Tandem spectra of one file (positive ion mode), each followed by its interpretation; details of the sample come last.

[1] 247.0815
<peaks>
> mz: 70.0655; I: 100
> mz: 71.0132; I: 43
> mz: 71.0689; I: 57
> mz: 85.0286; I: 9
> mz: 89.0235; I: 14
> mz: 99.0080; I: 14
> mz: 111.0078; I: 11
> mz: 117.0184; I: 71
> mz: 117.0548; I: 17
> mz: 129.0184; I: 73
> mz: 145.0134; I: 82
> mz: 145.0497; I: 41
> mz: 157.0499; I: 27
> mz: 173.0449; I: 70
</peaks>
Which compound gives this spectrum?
Small ions: 117.0548 C5H9O3+, 111.0078 C5H3O3+, 99.0080 C4H3O3+, 89.0235 C3H5O3+, 85.0286 C4H5O2+, 71.0132 C3H3O2+, 70.0655 C4H8N+. Commonly read as 70.0655 (proline immonium), though other structures fit. Elutes at 7.3 min.

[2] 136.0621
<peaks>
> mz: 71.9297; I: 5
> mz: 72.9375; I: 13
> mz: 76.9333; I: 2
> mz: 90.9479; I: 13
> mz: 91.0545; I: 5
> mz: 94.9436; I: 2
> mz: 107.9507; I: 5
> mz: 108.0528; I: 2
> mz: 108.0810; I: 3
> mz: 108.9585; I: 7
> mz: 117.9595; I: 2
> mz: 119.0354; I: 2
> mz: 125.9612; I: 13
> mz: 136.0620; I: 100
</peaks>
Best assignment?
Ion formula probably C5H6N5+. Elutes at 7.0 min.

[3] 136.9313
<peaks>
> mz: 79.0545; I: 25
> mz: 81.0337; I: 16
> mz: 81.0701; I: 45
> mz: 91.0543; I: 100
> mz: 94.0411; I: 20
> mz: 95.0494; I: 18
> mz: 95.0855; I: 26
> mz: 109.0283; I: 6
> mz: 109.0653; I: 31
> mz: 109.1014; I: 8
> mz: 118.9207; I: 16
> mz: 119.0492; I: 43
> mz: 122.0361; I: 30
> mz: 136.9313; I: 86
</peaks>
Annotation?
Mass differences fit H2O to 118.9207. Elutes at 7.1 min.

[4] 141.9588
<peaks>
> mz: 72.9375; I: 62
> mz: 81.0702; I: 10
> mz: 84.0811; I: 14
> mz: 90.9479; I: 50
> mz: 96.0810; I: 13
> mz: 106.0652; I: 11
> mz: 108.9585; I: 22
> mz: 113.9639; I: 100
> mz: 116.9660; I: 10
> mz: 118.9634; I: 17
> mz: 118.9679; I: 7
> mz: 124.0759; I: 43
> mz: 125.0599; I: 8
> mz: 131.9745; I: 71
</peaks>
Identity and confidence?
Reads as inorganic or metal-containing ion. (p = 0.80). Elutes at 7.0 min.

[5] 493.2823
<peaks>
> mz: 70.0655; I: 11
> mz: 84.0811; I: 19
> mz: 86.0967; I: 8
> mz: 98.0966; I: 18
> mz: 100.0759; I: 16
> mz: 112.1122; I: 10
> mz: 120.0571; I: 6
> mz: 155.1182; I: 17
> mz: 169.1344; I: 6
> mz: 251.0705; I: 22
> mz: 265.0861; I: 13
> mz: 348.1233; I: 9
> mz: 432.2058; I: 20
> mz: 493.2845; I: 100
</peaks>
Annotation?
Ion formula probably C28H37N4O4+. (p = 0.56). Elutes at 7.8 min.
Chance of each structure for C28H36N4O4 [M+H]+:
O=C1C2c3cc(ccc3OC2c2ccc(O)cc2)C2CC(O)=NCCCN1CCCCNCCCN2, p=11%
O=C1CC2NCCCNCCCCN(CCCN1)C(=O)C=Cc1ccc(O)c(c1)Oc1ccc2cc1, p=4%
O=C1CC2NCCCNCCCCN(CCCN1)C(=O)C1c3c(cccc32)OC1c1ccc(O)cc1, p=3%
other, p=82%
Annotated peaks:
70.0655: C4H8N+
84.0811: C5H10N+
86.0967: C5H12N+
98.0966: C6H12N+
100.0759: C5H10NO+
112.1122: C7H14N+
120.0571: C8H8O+•
155.1182: C8H15N2O+
169.1344: C9H17N2O+
251.0705: C16H11O3+
265.0861: C17H13O3+
348.1233: C21H18NO4+
432.2058: C26H28N2O4+•
493.2845: C28H37N4O4+ precursor

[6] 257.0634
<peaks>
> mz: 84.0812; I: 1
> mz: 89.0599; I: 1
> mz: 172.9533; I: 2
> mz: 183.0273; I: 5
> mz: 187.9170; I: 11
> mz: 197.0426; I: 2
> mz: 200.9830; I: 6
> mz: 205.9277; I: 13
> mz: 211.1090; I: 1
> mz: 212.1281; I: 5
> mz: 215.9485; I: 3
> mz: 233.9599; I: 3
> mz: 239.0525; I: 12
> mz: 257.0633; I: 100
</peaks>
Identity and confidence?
Mass differences fit H2O to 239.0525, C2H4O2 to 197.0426. Small ions: 89.0599 C4H9O2+. Elutes at 7.2 min.

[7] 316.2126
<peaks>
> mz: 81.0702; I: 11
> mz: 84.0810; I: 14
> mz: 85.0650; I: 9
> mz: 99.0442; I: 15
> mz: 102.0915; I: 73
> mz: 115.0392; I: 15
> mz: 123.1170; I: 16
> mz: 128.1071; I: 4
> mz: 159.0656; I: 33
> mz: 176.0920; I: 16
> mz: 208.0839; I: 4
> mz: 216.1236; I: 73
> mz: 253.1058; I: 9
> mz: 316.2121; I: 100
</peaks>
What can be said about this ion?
Tentatively COC(=O)CCC(=O)OCCN1C(C)(C)CC(O)CC1(C)C (C16H29NO5, [M+H]+). (p = 0.62). Elutes at 7.5 min.
Chance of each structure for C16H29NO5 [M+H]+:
COC(=O)CCC(=O)OCCN1C(C)(C)CC(O)CC1(C)C, p=62%
C=C(CC(=O)OC)OOCCN1C(C)(C)CC(O)CC1(C)C, p=6%
COC(=O)CCC(=O)OCCN1C(C)(C)CCC(O)C1(C)C, p=3%
other, p=29%
Annotated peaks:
81.0702: C6H9+
84.0810: C5H10N+
85.0650: C5H9O+
99.0442: C5H7O2+
102.0915: C5H12NO+
115.0392: C5H7O3+
123.1170: C9H15+
128.1071: C7H14NO+
159.0656: C7H11O4+
176.0920: C7H14NO4+
216.1236: C10H18NO4+
316.2121: C16H30NO5+ precursor

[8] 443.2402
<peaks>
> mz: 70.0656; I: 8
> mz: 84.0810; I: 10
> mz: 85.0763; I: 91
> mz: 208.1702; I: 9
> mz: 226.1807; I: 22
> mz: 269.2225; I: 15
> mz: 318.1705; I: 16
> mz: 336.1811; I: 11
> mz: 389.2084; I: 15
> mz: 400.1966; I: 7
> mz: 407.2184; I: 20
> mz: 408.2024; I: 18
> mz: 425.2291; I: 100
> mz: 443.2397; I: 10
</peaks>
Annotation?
Ion formula probably C19H40O9P+. The call may need more than this one scan. Elutes at 7.8 min.

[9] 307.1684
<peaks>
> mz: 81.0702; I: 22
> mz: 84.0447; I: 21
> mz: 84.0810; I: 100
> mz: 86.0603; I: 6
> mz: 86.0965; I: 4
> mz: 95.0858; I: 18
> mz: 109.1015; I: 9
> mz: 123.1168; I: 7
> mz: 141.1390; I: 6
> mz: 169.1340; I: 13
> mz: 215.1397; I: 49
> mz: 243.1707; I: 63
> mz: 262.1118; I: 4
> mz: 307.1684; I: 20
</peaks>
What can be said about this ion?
Candidate ion formulas, none certain: C13H27N2O4S+ 0.41. Small ions: 169.1340 C9H17N2O+, 141.1390 C8H17N2+, 123.1168 C9H15+, 109.1015 C8H13+, 95.0858 C7H11+, 86.0603 C4H8NO+, 84.0810 C5H10N+, 84.0447 C4H6NO+, 81.0702 C6H9+. Commonly read as 84.0810 (lysine or pipecolate immonium), 84.0447 (glutamate or glutamine fragment), though other structures fit. Elutes at 7.0 min.

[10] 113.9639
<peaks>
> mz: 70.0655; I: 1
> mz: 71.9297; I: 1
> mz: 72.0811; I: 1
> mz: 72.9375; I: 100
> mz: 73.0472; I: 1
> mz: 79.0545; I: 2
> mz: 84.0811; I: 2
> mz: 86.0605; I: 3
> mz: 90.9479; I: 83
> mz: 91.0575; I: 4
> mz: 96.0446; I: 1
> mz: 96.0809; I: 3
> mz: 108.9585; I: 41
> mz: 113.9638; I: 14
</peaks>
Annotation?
Reads as iron adduct ion (FeC2H4NO+). (p = 0.97). Elutes at 7.0 min.

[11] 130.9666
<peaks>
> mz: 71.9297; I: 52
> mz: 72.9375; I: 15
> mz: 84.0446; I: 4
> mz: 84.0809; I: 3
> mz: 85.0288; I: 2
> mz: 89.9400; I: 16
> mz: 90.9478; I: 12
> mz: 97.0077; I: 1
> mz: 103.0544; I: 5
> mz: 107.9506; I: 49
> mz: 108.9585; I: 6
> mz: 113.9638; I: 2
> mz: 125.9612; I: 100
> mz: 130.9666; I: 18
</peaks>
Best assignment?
Reads as inorganic or metal-containing ion. (p = 0.80). Elutes at 7.2 min.

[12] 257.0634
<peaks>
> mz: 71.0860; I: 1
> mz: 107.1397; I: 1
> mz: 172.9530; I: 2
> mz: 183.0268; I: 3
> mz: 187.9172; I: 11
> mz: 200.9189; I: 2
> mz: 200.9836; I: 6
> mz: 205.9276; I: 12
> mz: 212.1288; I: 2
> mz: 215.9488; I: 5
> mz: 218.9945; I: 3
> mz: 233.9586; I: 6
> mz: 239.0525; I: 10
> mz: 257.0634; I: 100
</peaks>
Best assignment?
Ion C9H14NaO7+, likely [M+Na]+ of C9H14O7; structure open. Elutes at 7.0 min.

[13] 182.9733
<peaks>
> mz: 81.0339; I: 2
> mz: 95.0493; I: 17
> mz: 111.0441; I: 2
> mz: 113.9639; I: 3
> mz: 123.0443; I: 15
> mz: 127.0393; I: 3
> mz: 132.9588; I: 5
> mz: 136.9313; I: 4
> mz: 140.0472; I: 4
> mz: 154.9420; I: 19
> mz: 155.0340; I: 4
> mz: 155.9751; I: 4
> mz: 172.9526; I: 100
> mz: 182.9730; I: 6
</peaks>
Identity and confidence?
Reads as inorganic or metal-containing ion. (p = 0.80). Elutes at 7.2 min.

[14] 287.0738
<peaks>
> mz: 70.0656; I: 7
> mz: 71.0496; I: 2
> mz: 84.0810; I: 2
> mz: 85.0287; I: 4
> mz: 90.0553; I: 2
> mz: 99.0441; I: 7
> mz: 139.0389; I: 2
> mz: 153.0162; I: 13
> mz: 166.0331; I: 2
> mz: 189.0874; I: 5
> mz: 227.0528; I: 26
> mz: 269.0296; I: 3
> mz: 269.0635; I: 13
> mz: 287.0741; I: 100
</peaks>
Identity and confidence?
Mass differences fit H2O to 269.0635, C2H4O2 to 227.0528. Small ions: 90.0553 C3H8NO2+, 85.0287 C4H5O2+, 84.0810 C5H10N+, 71.0496 C4H7O+, 70.0656 C4H8N+. Commonly read as 70.0656 (proline immonium), though other structures fit. Elutes at 7.2 min.

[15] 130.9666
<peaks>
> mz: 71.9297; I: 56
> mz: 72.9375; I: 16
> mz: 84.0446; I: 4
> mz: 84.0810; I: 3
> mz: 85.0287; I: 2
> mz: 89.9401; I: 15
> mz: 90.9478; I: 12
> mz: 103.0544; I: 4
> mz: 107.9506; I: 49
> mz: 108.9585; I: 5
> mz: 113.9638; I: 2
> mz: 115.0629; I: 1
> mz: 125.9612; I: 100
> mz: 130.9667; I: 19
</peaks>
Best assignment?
Reads as inorganic or metal-containing ion. (p = 0.80). Elutes at 7.0 min.

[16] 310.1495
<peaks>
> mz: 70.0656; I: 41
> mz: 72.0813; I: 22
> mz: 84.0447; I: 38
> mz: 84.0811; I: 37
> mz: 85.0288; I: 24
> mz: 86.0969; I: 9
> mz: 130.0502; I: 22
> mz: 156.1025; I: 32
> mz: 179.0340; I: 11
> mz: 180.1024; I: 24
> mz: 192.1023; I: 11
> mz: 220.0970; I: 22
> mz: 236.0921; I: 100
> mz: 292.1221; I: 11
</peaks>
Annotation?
Small ions: 156.1025 C8H14NO2+, 130.0502 C5H8NO3+, 86.0969 C5H12N+, 85.0288 C4H5O2+, 84.0811 C5H10N+, 84.0447 C4H6NO+, 72.0813 C4H10N+, 70.0656 C4H8N+. Commonly read as 84.0811 (lysine or pipecolate immonium), 84.0447 (glutamate or glutamine fragment), 70.0656 (proline immonium), though other structures fit. Elutes at 7.6 min.

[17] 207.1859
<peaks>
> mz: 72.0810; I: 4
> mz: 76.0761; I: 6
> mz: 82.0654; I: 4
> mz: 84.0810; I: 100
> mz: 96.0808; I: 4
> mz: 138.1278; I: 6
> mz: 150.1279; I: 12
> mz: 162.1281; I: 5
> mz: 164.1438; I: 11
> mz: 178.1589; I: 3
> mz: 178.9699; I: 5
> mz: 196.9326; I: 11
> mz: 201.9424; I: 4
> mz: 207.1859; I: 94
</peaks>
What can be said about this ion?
Ion C13H23N2+, likely [M+H]+ of C13H22N2; structure open. (p = 0.84). Elutes at 7.1 min.
Annotated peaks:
84.0810: C5H10N+
96.0808: C6H10N+
138.1278: C9H16N+ (loss of C4H7N)
150.1279: C10H16N+ (loss of C3H7N)
162.1281: C11H16N+ (loss of C2H7N)
164.1438: C11H18N+ (loss of C2H5N)
207.1859: C13H23N2+ precursor

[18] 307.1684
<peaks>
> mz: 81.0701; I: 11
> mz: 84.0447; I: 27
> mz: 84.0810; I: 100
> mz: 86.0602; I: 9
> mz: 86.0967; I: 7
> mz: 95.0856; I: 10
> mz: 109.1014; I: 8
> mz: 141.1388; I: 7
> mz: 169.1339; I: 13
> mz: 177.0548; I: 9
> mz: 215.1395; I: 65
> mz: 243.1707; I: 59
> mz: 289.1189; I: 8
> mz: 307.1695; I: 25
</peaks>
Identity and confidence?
Candidate ion formulas, none certain: C13H27N2O4S+ 0.36. Small ions: 169.1339 C9H17N2O+, 141.1388 C8H17N2+, 109.1014 C8H13+, 95.0856 C7H11+, 86.0967 C5H12N+, 86.0602 C4H8NO+, 84.0810 C5H10N+, 84.0447 C4H6NO+, 81.0701 C6H9+. Commonly read as 84.0810 (lysine or pipecolate immonium), 84.0447 (glutamate or glutamine fragment), though other structures fit. Elutes at 7.4 min.

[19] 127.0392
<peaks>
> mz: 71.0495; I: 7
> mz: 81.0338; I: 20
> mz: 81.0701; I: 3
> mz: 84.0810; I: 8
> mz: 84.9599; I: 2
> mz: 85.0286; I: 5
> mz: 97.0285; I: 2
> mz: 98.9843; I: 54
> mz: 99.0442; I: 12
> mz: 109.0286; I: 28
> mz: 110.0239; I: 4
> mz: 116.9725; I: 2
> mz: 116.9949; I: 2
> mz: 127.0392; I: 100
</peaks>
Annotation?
Mass differences fit H2O to 109.0286, CO to 99.0442, C2H2O to 85.0286, CH2O2 to 81.0338. Small ions: 109.0286 C6H5O2+, 99.0442 C5H7O2+, 85.0286 C4H5O2+, 81.0338 C5H5O+, 71.0495 C4H7O+. Elutes at 7.4 min.

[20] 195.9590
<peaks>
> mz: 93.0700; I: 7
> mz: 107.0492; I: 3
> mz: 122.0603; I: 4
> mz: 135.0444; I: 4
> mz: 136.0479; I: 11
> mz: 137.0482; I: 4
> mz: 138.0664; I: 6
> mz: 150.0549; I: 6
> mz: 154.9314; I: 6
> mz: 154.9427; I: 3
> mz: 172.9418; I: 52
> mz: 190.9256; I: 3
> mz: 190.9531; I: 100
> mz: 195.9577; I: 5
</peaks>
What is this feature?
Unknown. Elutes at 7.0 min.

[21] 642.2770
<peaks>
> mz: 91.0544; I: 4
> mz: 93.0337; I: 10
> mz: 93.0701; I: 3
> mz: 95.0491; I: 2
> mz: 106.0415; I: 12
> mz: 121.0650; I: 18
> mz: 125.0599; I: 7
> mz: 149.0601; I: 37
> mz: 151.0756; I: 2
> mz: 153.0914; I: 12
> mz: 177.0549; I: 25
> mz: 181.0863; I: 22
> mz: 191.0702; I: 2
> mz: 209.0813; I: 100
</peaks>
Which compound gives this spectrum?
Ion C30H44NO14+, likely [M+NH4]+ of C30H40O14; structure open. (p = 0.88). Elutes at 7.7 min.
Annotated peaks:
93.0337: C6H5O+
106.0415: C7H6O+•
121.0650: C8H9O+
125.0599: C7H9O2+
149.0601: C9H9O2+
153.0914: C9H13O2+
177.0549: C10H9O3+
181.0863: C10H13O3+
209.0813: C11H13O4+

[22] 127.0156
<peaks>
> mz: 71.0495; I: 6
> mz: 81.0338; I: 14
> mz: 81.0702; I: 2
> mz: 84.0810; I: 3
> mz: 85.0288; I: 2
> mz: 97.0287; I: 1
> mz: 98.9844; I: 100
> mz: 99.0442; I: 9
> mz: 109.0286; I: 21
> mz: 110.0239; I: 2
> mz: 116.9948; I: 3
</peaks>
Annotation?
Likely Ethyl dihydrogen phosphate, CCOP(=O)(O)O (C2H7O4P, [M+H]+). Likely class: Organic phosphoric acids and derivatives. (p = 0.79). Elutes at 7.3 min.
Chance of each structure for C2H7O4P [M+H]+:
Ethyl dihydrogen phosphate, CCOP(=O)(O)O, p=79%
other, p=21%
Annotated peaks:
98.9844: H4O4P+ (loss of C2H4)

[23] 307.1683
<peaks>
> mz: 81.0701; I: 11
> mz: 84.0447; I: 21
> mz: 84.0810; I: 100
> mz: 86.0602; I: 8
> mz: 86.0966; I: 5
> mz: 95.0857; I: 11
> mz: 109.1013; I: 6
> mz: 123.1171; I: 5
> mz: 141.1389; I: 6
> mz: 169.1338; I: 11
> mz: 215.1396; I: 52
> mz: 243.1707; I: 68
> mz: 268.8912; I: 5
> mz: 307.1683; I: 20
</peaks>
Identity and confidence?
Candidate ion formulas, none certain: C13H27N2O4S+ 0.32. Small ions: 169.1338 C9H17N2O+, 141.1389 C8H17N2+, 109.1013 C8H13+, 95.0857 C7H11+, 86.0966 C5H12N+, 86.0602 C4H8NO+, 84.0810 C5H10N+, 84.0447 C4H6NO+, 81.0701 C6H9+. Commonly read as 84.0810 (lysine or pipecolate immonium), 84.0447 (glutamate or glutamine fragment), though other structures fit. Elutes at 7.1 min.

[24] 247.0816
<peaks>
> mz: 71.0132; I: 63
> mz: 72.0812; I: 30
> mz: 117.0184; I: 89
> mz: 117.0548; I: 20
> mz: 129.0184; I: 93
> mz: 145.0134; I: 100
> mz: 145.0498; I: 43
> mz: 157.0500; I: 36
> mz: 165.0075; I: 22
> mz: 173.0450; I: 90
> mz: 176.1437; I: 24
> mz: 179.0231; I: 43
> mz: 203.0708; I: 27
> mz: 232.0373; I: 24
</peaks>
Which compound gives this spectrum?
Small ions: 117.0548 C5H9O3+, 72.0812 C4H10N+, 71.0132 C3H3O2+. Elutes at 7.8 min.

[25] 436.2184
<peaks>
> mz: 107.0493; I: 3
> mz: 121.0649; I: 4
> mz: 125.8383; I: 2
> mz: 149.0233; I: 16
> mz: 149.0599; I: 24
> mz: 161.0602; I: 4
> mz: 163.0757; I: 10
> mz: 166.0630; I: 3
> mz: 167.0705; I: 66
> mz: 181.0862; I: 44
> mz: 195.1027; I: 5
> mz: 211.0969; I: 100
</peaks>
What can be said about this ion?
Candidate ion formulas, none certain: C19H34NO10+ 0.90. Top candidate: [M+NH4]+ of C19H30O10. Under C19H34NO10+: peaks explained: 211.0969 C11H15O4+, 195.1027 C11H15O3+, 181.0862 C10H13O3+, 167.0705 C9H11O3+, 163.0757 C10H11O2+, 149.0599 C9H9O2+, 149.0233 C8H5O3+, 121.0649 C8H9O+. Elutes at 7.1 min.

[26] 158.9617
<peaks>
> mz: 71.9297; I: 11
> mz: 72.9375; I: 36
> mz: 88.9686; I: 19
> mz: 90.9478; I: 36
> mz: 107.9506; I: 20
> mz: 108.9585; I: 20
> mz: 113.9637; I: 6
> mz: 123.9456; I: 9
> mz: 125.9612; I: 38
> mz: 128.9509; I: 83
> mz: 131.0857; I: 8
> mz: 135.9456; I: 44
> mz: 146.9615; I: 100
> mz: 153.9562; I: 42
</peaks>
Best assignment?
Reads as inorganic or metal-containing ion. (p = 0.80). Elutes at 7.2 min.

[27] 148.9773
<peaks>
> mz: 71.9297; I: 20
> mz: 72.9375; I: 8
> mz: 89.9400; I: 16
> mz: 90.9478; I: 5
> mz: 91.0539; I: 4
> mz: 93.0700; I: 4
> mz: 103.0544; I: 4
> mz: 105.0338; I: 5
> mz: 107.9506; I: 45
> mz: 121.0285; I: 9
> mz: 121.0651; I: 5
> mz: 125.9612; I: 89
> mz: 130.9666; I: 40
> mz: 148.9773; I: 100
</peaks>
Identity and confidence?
Reads as iron adduct ion (FeC2H7NO3+). (p = 0.97). Elutes at 7.0 min.

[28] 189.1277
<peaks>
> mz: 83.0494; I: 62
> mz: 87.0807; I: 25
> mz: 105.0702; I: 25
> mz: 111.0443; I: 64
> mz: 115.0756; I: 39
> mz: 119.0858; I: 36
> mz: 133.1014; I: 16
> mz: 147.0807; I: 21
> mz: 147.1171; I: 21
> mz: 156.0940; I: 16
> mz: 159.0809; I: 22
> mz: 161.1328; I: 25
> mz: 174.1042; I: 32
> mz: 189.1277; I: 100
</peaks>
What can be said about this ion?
Ion formula C13H17O+; adduct and structure open. (p = 0.96). Elutes at 7.9 min.
Annotated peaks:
83.0494: C5H7O+
87.0807: C5H11O+
105.0702: C8H9+ (loss of C5H8O)
119.0858: C9H11+ (loss of C4H6O)
133.1014: C10H13+ (loss of C3H4O)
147.0807: C10H11O+ (loss of C3H6)
147.1171: C11H15+ (loss of C2H2O)
156.0940: C12H12+•
159.0809: C11H11O+ (loss of C2H6)
161.1328: C12H17+ (loss of CO)
174.1042: C12H14O+•
189.1277: C13H17O+ precursor

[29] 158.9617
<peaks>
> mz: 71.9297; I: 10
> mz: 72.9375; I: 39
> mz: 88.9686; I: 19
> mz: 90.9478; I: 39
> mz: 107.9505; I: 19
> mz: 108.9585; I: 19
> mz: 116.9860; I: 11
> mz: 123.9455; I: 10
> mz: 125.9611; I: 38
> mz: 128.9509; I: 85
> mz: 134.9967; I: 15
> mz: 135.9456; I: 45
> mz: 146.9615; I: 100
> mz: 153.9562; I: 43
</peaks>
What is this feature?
Reads as inorganic or metal-containing ion. (p = 0.80). Elutes at 7.4 min.

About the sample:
Source given for the study: Solanum lycopersicum
Instrument: Q Exactive
Study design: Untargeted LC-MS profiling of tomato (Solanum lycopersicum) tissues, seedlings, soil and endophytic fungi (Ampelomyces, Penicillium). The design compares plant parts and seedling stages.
Sample: extract: methanol-water (1:1); method: Scherzo column, positive ESI, Q Exactive; material: soil
Title: Tomato Endophyte Positive Mode
MassIVE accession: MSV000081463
